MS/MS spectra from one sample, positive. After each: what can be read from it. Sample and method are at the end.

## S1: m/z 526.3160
80.969(81); 83.087(84) C6H11+; 85.105(83); 88.042(96); 98.980(103); 104.108(97) C5H14NO+; 109.102(83) C8H13+; 121.063(83) C8H9O+; 124.999(192) C2H6O4P+; 130.046(98); 137.132(130) C10H17+; 143.942(101); 166.064(96); 169.137(88); 170.118(78) C9H16NO2+; 184.072(831) C5H15NO4P+; 185.081(85) C9H13O4+; 239.769(85); 249.265(78); 267.266(165) C18H35O+; 341.305(999) C21H41O3+ loss of C3H8NO6P; 342.308(348); 353.201(122); 355.298(123); 384.327(84); 421.274(97) C21H42O6P+ loss of C3H7NO3; 481.116(88); 523.232(96)
Interpretation: Likely the lipid LPS 18:0 (C24H48NO9P, [M+H]+). (p = 0.76). tR 7.0 min.

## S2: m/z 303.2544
69.019(95); 77.038(108) C6H5+; 79.056(86); 81.070(315) C6H9+; 85.101(161) C6H13+; 93.068(128); 95.086(999) C7H11+; 96.088(235); 97.100(155) C7H13+; 103.044(78); 103.077(100) C5H11O2+; 109.101(818) C8H13+ loss of C9H22O4; 110.102(139); 111.117(147) C8H15+ loss of C9H20O4; 123.118(256) C9H15+ loss of C8H20O4; 135.079(85) C9H11O+ loss of C8H24O3; 135.123(95); 137.132(140) C10H17+ loss of C7H18O4; 139.109(84); 142.076(78); 147.124(115); 151.153(84); 159.143(92); 211.206(495) C14H27O+ loss of C3H8O3; 212.210(94); 229.216(427) C14H29O2+ loss of C3H6O2; 263.180(80); 285.244(521) C17H33O3+ loss of H2O
Interpretation: Ion C17H35O4+, likely [M+H]+ of C17H34O4; structure open. Likely class: Glycerolipids. (p = 0.96). tR 7.2 min.

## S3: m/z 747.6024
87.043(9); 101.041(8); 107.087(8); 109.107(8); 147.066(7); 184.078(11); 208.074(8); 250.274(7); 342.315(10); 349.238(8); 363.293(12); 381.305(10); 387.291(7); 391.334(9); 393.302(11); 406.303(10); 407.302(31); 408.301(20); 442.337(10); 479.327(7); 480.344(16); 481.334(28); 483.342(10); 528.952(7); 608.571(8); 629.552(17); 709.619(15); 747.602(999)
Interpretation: By mass alone: 87.043 C4H7O2+. Candidate ion formulas, none certain: C41H84N2O7P+ (score 0.12, explains 94%). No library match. tR 8.6 min.

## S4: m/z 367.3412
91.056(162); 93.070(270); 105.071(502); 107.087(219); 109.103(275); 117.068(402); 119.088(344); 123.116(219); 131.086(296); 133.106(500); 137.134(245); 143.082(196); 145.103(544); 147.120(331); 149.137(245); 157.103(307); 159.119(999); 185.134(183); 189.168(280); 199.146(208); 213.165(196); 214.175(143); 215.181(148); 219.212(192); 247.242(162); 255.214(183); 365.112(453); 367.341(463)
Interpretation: By mass alone: 131.086 C10H11+, 109.103 C8H13+. Formula: undetermined. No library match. tR 8.7 min.

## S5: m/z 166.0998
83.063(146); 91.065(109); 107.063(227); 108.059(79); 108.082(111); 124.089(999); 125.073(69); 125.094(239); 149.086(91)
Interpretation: Ion C8H12N3O+, likely [M+H]+ of C8H11N3O; structure open. tR 8.8 min.

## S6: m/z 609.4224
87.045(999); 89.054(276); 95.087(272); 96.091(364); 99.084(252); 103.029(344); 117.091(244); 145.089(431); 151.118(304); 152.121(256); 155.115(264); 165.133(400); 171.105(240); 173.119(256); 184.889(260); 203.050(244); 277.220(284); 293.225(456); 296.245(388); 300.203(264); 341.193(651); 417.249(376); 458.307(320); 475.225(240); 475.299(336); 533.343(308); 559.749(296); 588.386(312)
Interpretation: By mass alone: 95.087 C7H11+, 87.045 C4H7O2+. Formula: undetermined. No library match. tR 8.9 min.

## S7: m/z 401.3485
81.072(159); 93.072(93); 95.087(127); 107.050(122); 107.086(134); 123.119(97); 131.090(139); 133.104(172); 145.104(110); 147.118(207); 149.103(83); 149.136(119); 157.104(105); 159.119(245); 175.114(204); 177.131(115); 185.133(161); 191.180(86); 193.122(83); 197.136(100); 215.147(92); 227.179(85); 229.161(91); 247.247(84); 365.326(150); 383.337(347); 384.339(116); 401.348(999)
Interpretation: Mass differences fit H2O to 383.337, 2 H2O to 365.326. By mass alone: 123.119 C9H15+. Formula: undetermined. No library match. tR 8.9 min.

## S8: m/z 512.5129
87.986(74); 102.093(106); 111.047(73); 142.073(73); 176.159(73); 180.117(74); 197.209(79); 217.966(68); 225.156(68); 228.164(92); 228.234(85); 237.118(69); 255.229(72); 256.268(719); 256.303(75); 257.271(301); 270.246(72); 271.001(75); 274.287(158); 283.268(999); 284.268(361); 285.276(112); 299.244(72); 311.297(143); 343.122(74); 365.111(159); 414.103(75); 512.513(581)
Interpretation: By mass alone: 102.093 C5H12NO+. Formula: undetermined. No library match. tR 9.0 min.

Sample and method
Source: Homo sapiens
MS platform: maXis
Study design: Human breast milk was extracted with different solvents (methanol and ethanol at 50% and 80%) to compare extraction efficiency. Samples were analysed by C18 reversed-phase UHPLC-MS/MS in positive mode.
Preparation in this study: Breast milk extracted with methanol or ethanol at 50% or 80%; C18 RP-UHPLC on Bruker maXis Impact, positive-mode LC-MS/MS.
Material: breast milk
Method: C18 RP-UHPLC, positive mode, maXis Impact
Extract: 80% methanol
Project: Breast Milk metabolomics - Solvent Screen - take 2
MassIVE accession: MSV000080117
